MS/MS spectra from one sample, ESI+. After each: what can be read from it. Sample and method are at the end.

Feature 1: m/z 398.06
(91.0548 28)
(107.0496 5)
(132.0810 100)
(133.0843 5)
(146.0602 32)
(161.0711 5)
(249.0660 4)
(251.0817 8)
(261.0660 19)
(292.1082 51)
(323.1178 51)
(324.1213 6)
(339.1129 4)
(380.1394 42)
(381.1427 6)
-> Fragments with one fitting formula: 132.0810 C9H10N+, 91.0548 C7H7+. Possible markers: 91.0548 (benzyl or tropylium). Formula: undetermined. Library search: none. Eluted at 33.8 min.

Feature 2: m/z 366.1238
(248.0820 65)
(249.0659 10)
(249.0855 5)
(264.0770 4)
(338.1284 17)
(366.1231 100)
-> Formula: undetermined. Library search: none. Eluted at 33.8 min.

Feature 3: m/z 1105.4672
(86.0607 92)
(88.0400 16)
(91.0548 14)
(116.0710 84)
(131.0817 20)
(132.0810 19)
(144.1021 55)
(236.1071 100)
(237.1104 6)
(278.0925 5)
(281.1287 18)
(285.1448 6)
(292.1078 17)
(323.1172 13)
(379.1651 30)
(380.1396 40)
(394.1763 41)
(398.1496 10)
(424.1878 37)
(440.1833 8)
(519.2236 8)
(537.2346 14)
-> Fragments with one fitting formula: 144.1021 C7H14NO2+, 132.0810 C9H10N+, 131.0817 C5H11N2O2+, 116.0710 C5H10NO2+, 91.0548 C7H7+, 88.0400 C3H6NO2+, 86.0607 C4H8NO+. Formula: undetermined. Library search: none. Eluted at 33.8 min.

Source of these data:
Organism or sample type: Aspergillus terreus
MS platform: Q Exactive
Project: FAC-MS A terreus
